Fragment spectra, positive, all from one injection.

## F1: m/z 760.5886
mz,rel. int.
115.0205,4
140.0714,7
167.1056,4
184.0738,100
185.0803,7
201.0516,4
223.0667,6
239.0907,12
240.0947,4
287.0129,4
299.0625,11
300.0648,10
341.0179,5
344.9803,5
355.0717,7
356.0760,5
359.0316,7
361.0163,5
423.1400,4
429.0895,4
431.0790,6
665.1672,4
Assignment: Likely the lipid PC 34:1 (C42H82NO8P, [M+H]+). A better scan would help confirm this. Retention time: 5.9 min.
Peak formulas, by exact mass: 239.0907 C12H15O5+ | 185.0803 C9H13O4+ | 184.0738 C5H15NO4P+ | 167.1056 C10H15O2+ | 140.0714 C7H10NO2+

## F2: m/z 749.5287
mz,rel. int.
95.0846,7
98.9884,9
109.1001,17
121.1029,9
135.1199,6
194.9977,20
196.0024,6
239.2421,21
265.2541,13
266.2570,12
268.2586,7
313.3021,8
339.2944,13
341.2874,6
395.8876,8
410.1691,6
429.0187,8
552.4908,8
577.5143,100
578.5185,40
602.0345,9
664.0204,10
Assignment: Tentative composition C40H78O10P+. Retention time: 6.7 min.

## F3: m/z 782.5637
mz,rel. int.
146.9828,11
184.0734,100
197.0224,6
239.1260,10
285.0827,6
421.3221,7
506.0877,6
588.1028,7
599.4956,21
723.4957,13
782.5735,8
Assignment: Tentative composition C42H82NNaO8P+. Retention time: 6.8 min.
Peak formulas, by exact mass: 782.5735 precursor | 723.4957 C39H73NaO8P+ (C3H9N lost) | 239.1260 C11H20NaO4+

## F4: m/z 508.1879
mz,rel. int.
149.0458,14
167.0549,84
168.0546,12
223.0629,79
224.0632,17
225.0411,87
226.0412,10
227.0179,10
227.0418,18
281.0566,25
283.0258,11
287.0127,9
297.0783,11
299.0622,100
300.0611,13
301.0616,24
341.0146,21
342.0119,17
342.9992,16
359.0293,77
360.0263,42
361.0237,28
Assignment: Likely siloxane background ion. Retention time: 7.1 min.

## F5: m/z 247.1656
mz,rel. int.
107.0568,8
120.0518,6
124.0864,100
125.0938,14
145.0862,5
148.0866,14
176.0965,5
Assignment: Tentative composition C12H19N6+. Retention time: 7.4 min.
Peak formulas, by exact mass: 148.0866 C8H10N3+ (C4H9N3 lost) | 124.0864 C6H10N3+ (C6H9N3 lost)

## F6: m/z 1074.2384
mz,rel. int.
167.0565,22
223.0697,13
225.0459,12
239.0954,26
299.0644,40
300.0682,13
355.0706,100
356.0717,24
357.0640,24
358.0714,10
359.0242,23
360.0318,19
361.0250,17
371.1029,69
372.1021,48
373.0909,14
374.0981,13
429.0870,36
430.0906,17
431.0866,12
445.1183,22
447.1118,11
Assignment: Likely siloxane background ion. Retention time: 11.1 min.

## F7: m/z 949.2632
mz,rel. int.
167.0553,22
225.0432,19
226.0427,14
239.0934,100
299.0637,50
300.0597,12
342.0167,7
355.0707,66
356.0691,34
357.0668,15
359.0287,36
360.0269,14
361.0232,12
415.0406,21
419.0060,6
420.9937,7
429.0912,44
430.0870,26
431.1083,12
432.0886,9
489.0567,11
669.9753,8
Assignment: Likely siloxane background ion. Retention time: 11.3 min.

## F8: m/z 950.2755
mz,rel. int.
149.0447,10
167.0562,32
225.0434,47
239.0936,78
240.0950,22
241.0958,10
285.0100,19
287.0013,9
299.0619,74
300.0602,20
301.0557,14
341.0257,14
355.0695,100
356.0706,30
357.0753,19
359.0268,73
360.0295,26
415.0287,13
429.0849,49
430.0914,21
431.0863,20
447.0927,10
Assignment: Likely siloxane background ion. Retention time: 11.4 min.

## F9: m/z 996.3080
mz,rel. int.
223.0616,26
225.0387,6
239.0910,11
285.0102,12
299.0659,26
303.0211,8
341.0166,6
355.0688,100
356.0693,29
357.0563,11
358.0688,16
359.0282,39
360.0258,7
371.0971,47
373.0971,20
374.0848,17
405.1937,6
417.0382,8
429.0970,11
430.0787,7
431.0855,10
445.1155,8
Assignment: Likely siloxane background ion. Retention time: 12.1 min.

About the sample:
MS platform: maXis
Study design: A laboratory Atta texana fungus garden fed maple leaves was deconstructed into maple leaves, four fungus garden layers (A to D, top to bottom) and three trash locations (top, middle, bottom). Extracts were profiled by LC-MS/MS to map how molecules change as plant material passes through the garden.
Sample metadata: run type: blank; method: C18 reversed phase LC, maXis Q-TOF, ESI positive
Dataset: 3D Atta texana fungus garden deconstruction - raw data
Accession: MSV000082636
